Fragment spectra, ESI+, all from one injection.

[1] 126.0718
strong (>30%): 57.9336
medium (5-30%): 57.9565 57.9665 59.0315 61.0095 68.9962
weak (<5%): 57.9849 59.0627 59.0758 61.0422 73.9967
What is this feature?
Reads as inorganic or metal-containing ion. This scan alone may not settle the call. It comes off at 20.9 min.

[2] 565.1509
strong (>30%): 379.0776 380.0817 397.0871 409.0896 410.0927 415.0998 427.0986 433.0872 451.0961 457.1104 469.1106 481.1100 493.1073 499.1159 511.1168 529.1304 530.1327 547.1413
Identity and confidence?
[M+H]+ of C26H28O14; probably Schaftoside, O=c1cc(-c2ccc(O)cc2)oc2c(C3OCC(O)C(O)C3O)c(O)c(C3OC(CO)C(O)C(O)C3O)c(O)c12 or a near isomer. It comes off at 21.0 min.
Possible structures for C26H28O14 [M+H]+ (probability): Schaftoside, O=c1cc(-c2ccc(O)cc2)oc2c(C3OCC(O)C(O)C3O)c(O)c(C3OC(CO)C(O)C(O)C3O)c(O)c12 (21%); Isoschaftoside, O=c1cc(-c2ccc(O)cc2)oc2c(C3OC(CO)C(O)C(O)C3O)c(O)c(C3OCC(O)C(O)C3O)c(O)c12 (8%); Apigenin 6-C-glucoside 8-C-arabinoside, O=c1cc(-c2ccc(O)cc2)oc2c(C3OC(CO)C(O)C3O)c(O)c(C3OC(CO)C(O)C(O)C3O)c(O)c12 (5%); something else (66%)
Peaks: m/z 397.0871 C21H17O8+ loss of C5H12O6; m/z 415.0998 C21H19O9+ loss of C5H10O5; m/z 427.0986 C22H19O9+ loss of C4H10O5; m/z 433.0872 C24H17O8+ loss of C2H12O6; m/z 451.0961 C24H19O9+ loss of C2H10O5; m/z 457.1104 C23H21O10+ loss of C3H8O4; m/z 469.1106 C24H21O10+ loss of C2H8O4; m/z 481.1100 C25H21O10+ loss of CH8O4; m/z 493.1073 C26H21O10+ loss of H8O4; m/z 499.1159 C25H23O11+ loss of CH6O3; m/z 511.1168 C26H23O11+ loss of 3 H2O; m/z 529.1304 C26H25O12+ loss of 2 H2O; m/z 547.1413 C26H27O13+ loss of H2O

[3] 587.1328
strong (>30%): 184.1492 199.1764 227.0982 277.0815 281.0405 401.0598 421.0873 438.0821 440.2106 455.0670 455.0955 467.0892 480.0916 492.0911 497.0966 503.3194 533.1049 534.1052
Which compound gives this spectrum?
The ion is C26H28NaO14+. This scan alone may not settle the call. It comes off at 21.0 min.

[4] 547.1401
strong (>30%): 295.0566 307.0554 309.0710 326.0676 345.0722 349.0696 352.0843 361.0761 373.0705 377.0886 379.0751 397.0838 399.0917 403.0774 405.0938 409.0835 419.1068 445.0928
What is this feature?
Ion formula probably C26H27O13+. This scan alone may not settle the call. It comes off at 21.0 min.

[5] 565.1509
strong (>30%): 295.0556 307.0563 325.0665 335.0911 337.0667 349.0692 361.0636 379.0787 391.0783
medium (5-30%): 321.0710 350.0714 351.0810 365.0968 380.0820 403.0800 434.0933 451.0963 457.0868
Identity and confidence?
[M+H]+ of C26H28O14; probably Schaftoside, O=c1cc(-c2ccc(O)cc2)oc2c(C3OCC(O)C(O)C3O)c(O)c(C3OC(CO)C(O)C(O)C3O)c(O)c12 or a near isomer. It comes off at 21.0 min.

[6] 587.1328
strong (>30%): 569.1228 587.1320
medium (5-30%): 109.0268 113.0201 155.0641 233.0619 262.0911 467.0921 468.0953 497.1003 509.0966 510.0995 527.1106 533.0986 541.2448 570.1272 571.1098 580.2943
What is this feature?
Tentatively Schaftoside, O=c1cc(-c2ccc(O)cc2)oc2c(C3OCC(O)C(O)C3O)c(O)c(C3OC(CO)C(O)C(O)C3O)c(O)c12 or a related isomer (C26H28O14, [M+Na]+). It comes off at 21.0 min.
Possible structures for C26H28O14 [M+Na]+ (probability): Isoschaftoside, O=c1cc(-c2ccc(O)cc2)oc2c(C3OC(CO)C(O)C(O)C3O)c(O)c(C3OCC(O)C(O)C3O)c(O)c12 (8%); Schaftoside, O=c1cc(-c2ccc(O)cc2)oc2c(C3OCC(O)C(O)C3O)c(O)c(C3OC(CO)C(O)C(O)C3O)c(O)c12 (6%); Apigenin 6-C-glucoside 8-C-arabinoside, O=c1cc(-c2ccc(O)cc2)oc2c(C3OC(CO)C(O)C3O)c(O)c(C3OC(CO)C(O)C(O)C3O)c(O)c12 (5%); 6-C-(alpha-arabinosyl)-8-C-(beta-arabinosyl)chrysoeriol, COc1cc(-c2cc(=O)c3c(O)c(C4OCC(O)C(O)C4O)c(O)c(C4OCC(O)C(O)C4O)c3o2)ccc1O (3%); something else (78%)
Peaks: m/z 109.0268 C6H5O2+; m/z 113.0201 C3H6NaO3+; m/z 233.0619 C7H14NaO7+; m/z 497.1003 C23H22NaO11+ loss of C3H6O3; m/z 527.1106 C24H24NaO12+ loss of C2H4O2; m/z 569.1228 C26H26NaO13+ loss of H2O; m/z 587.1320 C26H28NaO14+ (precursor)

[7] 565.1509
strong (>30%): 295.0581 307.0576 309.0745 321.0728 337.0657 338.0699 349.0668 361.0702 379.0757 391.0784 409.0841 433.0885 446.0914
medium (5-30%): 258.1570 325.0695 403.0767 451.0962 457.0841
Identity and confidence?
The ion is C26H29O14+. It comes off at 21.1 min.

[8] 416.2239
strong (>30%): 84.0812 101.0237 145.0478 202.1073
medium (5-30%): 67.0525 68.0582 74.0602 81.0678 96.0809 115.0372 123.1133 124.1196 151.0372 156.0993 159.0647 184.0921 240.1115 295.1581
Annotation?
By mass alone: 96.0809 C6H10N+, 74.0602 C3H8NO+. It comes off at 21.1 min.

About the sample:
Organism: Brachypodium distachyon
Mass spectrometer: 6520 Quadrupole Time-of-Flight LC/MS
Sample: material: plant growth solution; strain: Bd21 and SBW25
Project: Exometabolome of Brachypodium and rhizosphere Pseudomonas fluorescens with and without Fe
